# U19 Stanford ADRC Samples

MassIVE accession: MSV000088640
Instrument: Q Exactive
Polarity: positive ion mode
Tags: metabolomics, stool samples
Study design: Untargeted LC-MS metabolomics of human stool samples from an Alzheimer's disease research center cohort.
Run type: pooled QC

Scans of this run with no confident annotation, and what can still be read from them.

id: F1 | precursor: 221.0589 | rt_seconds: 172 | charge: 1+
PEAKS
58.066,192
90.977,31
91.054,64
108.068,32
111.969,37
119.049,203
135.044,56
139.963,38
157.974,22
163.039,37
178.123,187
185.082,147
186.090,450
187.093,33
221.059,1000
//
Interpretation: Neutral losses: HCl to 185.082. Likely formula C10H9ClN4 ([M+H]+, ion C10H10ClN4+). A better scan would help confirm this. Confidence 0.86.
Ranked candidates for C10H9ClN4 [M+H]+: 4-N-(5-chloropyrimidin-2-yl)benzene-1,4-diamine, Nc1ccc(Nc2ncc(Cl)cn2)cc1: 0.24; Nc1ccc(Nc2nccc(Cl)n2)cc1 (in silico): 0.11; 4-N-(6-chloropyridazin-3-yl)benzene-1,4-diamine, Nc1ccc(Nc2ccc(Cl)nn2)cc1: 0.03; something else: 0.62

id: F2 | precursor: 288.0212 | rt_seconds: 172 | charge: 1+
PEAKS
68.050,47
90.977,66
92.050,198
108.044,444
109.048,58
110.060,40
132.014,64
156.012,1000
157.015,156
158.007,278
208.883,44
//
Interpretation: Tentatively Cc1onc(NS(=O)(=O)c2ccc(N)cc2)c1Cl (C10H10ClN3O3S, [M+H]+). Confidence 0.67.
Ranked candidates for C10H10ClN3O3S [M+H]+: Cc1onc(NS(=O)(=O)c2ccc(N)cc2)c1Cl: 0.67; something else: 0.33

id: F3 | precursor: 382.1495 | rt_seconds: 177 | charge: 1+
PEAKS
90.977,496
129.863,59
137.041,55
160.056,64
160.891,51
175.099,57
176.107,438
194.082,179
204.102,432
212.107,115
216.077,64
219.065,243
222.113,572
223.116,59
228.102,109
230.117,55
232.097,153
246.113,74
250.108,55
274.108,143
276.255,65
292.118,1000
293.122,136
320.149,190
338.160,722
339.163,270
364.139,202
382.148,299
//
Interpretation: Neutral losses: H2O to 364.139, CO2 to 338.160. Likely formula C18H23NO8 ([M+H]+, ion C18H24NO8+). Confidence 0.85.

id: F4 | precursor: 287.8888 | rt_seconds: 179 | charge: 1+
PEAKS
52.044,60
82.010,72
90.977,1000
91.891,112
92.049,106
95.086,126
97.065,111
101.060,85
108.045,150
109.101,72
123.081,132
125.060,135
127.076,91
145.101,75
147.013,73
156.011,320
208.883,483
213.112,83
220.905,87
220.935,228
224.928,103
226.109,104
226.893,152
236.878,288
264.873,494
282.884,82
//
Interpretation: Unassigned.

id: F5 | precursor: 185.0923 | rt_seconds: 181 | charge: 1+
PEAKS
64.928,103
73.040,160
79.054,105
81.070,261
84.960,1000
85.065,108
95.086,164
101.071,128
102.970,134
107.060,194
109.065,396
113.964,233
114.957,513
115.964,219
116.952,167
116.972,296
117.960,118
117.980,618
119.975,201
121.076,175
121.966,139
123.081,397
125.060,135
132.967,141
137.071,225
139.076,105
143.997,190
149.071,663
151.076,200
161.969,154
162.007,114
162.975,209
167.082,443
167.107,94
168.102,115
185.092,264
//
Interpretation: Neutral losses: H2O to 167.082, 2 H2O to 149.071, CH2O2 + H2O to 121.076. Best ion formula, uncertain: C8H13N2O3+. This spectrum alone may not be enough to confirm it. Much of the strong signal is not assigned to this ion.

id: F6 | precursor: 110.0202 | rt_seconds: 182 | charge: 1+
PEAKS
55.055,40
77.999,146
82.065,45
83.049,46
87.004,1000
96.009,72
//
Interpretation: Likely magnesium adduct ion: MgC2H4N3O+. A better scan would help confirm this. Confidence 0.89.

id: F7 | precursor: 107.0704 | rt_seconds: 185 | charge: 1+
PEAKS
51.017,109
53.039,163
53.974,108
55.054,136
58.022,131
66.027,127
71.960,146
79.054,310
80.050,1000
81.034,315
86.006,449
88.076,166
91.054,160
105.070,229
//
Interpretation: Neutral losses: 3 H2O to 53.039. Ion formula C4H11O3+; adduct and structure open. A better scan would help confirm this. Much of the strong signal is not assigned to this ion.

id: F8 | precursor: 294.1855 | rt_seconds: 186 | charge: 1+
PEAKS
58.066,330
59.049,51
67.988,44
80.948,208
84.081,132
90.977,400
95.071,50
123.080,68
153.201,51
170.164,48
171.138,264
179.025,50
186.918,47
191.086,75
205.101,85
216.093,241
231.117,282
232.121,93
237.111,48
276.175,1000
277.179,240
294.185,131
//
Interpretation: Neutral losses: H2O to 276.175. Tentatively E-10-Hydroxyamitriptyline, CN(C)CCC=C1c2ccccc2CC(O)c2ccccc21 (C20H23NO, [M+H]+). Class: Dibenzocycloheptenes. Confidence 0.69.
Ranked candidates for C20H23NO [M+H]+: E-10-Hydroxyamitriptyline, CN(C)CCC=C1c2ccccc2CC(O)c2ccccc21: 0.69; CN(C)CCCC1(O)c2ccccc2C=Cc2ccccc21: 0.05; something else: 0.26
